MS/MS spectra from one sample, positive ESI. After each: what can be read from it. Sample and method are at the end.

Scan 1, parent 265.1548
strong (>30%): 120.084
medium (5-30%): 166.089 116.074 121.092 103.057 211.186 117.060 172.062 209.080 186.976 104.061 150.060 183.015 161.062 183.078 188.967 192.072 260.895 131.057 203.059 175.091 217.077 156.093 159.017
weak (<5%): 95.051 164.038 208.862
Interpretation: C14H21N2O3+; most likely C14H20N2O3 as [M+H]+. No structure assigned. Some main peaks are unassigned, so the spectrum may be mixed. RT = 124 s

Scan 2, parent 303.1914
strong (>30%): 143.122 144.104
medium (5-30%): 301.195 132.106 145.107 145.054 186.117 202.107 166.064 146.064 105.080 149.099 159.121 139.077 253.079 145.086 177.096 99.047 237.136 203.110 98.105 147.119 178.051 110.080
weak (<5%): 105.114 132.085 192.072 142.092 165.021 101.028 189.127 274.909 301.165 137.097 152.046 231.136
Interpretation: Best ion formula, uncertain: C14H27N2O5+. A better scan would help confirm this. Some main peaks are unassigned, so the spectrum may be mixed. RT = 170 s

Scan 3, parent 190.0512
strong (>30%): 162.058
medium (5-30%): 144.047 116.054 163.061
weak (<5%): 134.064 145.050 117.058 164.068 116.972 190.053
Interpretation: Best ion formula, uncertain: C10H8NO3+. A better scan would help confirm this. RT = 74 s

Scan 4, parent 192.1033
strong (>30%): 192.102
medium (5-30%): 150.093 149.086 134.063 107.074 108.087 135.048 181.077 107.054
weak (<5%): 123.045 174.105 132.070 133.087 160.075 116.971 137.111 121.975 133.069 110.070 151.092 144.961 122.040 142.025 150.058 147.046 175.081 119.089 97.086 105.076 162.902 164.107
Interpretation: Ion formula C11H14NO2+; adduct and structure open. RT = 138 s

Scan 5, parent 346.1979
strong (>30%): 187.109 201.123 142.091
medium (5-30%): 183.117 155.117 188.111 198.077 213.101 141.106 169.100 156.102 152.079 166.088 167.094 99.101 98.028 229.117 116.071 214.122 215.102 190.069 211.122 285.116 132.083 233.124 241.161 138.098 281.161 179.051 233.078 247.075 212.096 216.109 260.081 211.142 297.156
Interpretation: C15H28N3O6+; most likely C15H27N3O6 as [M+H]+. No structure assigned. A better scan would help confirm this. RT = 143 s.
Peak assignments: 233.078 C8H13N2O6+ | 213.101 C10H15NO4+• | 201.123 C9H17N2O3+ | 198.077 C9H12NO4+ | 187.109 C8H15N2O3+ | 183.117 C14H15+ | 179.051 C13H7O+ | 167.094 C9H13NO2+• | 166.088 C9H12NO2+ | 156.102 C8H14NO2+ | 132.083 C9H10N+ | 116.071 C5H10NO2+

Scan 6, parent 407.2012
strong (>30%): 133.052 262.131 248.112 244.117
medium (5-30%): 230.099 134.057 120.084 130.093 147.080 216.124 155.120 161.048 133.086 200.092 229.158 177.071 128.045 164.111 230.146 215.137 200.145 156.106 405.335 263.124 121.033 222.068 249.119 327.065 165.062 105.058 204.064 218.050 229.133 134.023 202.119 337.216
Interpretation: Best ion formula, uncertain: C17H31N2O9+. A better scan would help confirm this. RT = 126 s.
Peak assignments: 263.124 C10H19N2O6+ | 262.131 C11H20NO6+ | 244.117 C11H18NO5+ | 229.158 C16H21O+ | 229.133 C14H17N2O+ | 216.124 C10H18NO4+ | 200.145 C14H18N+ | 200.092 C9H14NO4+ | 177.071 C14H9+ | 155.120 C8H15N2O+ | 133.086 C6H13O3+ | 133.052 C8H7NO+•

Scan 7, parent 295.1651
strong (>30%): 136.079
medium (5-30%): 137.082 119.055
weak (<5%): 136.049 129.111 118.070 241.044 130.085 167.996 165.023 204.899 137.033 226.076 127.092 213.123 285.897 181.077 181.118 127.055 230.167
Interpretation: Ion formula C15H23N2O4+; adduct and structure open. A better scan would help confirm this. Some main peaks are unassigned, so the spectrum may be mixed. RT = 120 s

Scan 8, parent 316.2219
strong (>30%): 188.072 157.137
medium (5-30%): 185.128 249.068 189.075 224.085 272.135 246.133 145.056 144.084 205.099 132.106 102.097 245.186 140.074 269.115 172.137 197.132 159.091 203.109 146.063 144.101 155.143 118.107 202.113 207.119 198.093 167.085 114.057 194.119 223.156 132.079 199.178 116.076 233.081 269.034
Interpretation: Best ion formula, uncertain: C15H30N3O4+. A better scan would help confirm this. Some main peaks are unassigned, so the spectrum may be mixed. RT = 172 s

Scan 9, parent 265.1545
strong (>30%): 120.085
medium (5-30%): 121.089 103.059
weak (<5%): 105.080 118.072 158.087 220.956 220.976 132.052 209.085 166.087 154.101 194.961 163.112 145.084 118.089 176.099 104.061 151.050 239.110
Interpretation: Ion formula C14H21N2O3+; adduct and structure open. A better scan would help confirm this. Some main peaks are unassigned, so the spectrum may be mixed. RT = 92 s

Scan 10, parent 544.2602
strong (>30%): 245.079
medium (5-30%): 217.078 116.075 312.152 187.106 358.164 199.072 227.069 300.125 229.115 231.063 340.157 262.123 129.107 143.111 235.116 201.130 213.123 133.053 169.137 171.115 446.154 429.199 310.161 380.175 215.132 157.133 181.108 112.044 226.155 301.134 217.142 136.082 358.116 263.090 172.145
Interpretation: Best ion formula, uncertain: C23H38N5O10+. RT = 145 s.
Structure candidates for C23H37N5O10 [M+H]+, most likely first: CC(C)CC(NC(=O)C(CC(=O)O)NC(=O)C(N)CCC(=O)O)C(=O)NC(C)C(=O)N1CCCC1C(=O)O (in silico): 0.09 | CC(C)CC(NC(=O)C(CCC(=O)O)NC(=O)C(N)CC(=O)O)C(=O)NC(C)C(=O)N1CCCC1C(=O)O (in silico): 0.03 | other: 0.88
Peak assignments: 446.154 C16H24N5O10+ (loss of C7H14) | 429.199 C18H29N4O8+ | 358.116 C15H20NO9+ | 340.157 C20H22NO4+ | 312.152 C9H22N5O7+ | 310.161 C11H24N3O7+ | 263.090 C9H15N2O7+ | 262.123 C18H16NO+ | 245.079 C9H13N2O6+ | 231.063 C8H11N2O6+ | 229.115 C5H17N4O6+ | 227.069 C9H11N2O5+ | 226.155 C11H20N3O2+ | 201.130 C14H17O+ | 199.072 C8H11N2O4+ | 181.108 C7H17O5+ | 172.145 C8H18N3O+

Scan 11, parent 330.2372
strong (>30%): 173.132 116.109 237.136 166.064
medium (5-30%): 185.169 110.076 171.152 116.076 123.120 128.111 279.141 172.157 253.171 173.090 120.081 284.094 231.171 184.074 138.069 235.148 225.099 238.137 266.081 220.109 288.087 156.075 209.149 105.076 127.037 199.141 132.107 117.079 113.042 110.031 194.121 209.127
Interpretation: Best ion formula, uncertain: C16H32N3O4+. A better scan would help confirm this. Some main peaks are unassigned, so the spectrum may be mixed. RT = 167 s

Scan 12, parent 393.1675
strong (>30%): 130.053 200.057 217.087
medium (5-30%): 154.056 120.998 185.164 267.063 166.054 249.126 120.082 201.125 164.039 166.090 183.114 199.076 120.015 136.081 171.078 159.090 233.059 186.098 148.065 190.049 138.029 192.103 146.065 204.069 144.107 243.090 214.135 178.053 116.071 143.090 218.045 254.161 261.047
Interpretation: C16H29N2O7S+; most likely C16H28N2O7S as [M+H]+. No structure assigned. A better scan would help confirm this. RT = 164 s.
Peak assignments: 254.161 C10H24NO6+ | 249.126 C13H17N2O3+ | 243.090 C8H19O6S+ | 233.059 C8H13N2O4S+ | 217.087 C13H13O3+ | 204.069 C8H14NO3S+ | 201.125 C9H17N2O3+ | 200.057 C8H10NO5+ | 192.103 C11H14NO2+ | 183.114 C9H15N2O2+ | 178.053 C6H12NO3S+ | 171.078 C7H11N2O3+ | 166.090 C6H16NO2S+ | 166.054 C5H12NO3S+ | 164.039 C5H10NO3S+ | 154.056 C7H10N2S+• | 148.065 C8H8N2O+• | 146.065 C6H12NOS+ | 143.090 C8H15S+ | 136.081 C5H14NOS+ | 130.053 C8H6N2+• | 120.082 C8H10N+ | 116.071 C5H10NO2+

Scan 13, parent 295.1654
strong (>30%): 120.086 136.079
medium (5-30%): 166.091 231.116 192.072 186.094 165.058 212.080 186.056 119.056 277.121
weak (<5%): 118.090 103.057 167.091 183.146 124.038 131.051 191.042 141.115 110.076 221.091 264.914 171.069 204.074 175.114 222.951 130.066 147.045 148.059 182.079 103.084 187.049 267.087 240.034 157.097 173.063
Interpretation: Ion formula C15H23N2O4+; adduct and structure open. A better scan would help confirm this. Some main peaks are unassigned, so the spectrum may be mixed. RT = 66 s

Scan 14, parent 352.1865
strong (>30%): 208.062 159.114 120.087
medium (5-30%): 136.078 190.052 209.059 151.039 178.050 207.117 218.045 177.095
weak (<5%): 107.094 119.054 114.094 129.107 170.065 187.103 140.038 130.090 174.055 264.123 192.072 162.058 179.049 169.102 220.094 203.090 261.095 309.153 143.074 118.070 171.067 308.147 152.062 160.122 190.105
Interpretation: C17H26N3O5+; most likely C17H25N3O5 as [M+H]+. No structure assigned. RT = 164 s.
Peak assignments: 209.059 C14H9O2+ | 208.062 C10H10NO4+ | 207.117 C16H15+ | 190.052 C10H8NO3+ | 178.050 C9H8NO3+ | 159.114 C7H15N2O2+ | 151.039 C8H7O3+

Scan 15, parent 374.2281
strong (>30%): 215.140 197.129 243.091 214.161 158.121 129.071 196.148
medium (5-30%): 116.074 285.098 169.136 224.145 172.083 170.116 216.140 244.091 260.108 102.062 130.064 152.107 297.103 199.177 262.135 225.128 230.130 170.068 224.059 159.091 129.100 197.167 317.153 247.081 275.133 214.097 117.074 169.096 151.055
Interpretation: C17H32N3O6+; most likely C17H31N3O6 as [M+H]+. No structure assigned. RT = 167 s.
Peak assignments: 225.128 C16H17O+ | 224.145 C16H18N+ | 216.140 C14H18NO+ | 215.140 C10H19N2O3+ | 214.161 C15H20N+ | 197.167 C11H21N2O+ | 197.129 C10H17N2O2+ | 170.068 C4H12NO6+ | 152.107 C9H14NO+ | 151.055 C12H7+ | 129.071 C10H9+

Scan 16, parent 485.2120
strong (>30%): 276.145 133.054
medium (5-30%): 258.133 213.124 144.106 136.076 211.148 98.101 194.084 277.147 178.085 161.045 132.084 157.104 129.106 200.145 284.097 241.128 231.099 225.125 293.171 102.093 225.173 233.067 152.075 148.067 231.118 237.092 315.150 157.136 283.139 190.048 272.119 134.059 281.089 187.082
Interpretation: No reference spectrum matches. No confident formula. Fragments with one fitting formula: 157.136 C8H17N2O+. RT = 154 s

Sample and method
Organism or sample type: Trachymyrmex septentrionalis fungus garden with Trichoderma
MS platform: impact
Run details: treatment: Trichoderma sp. JKS1879; material: fungus garden; extract: dichloromethane-methanol 2:1
Title: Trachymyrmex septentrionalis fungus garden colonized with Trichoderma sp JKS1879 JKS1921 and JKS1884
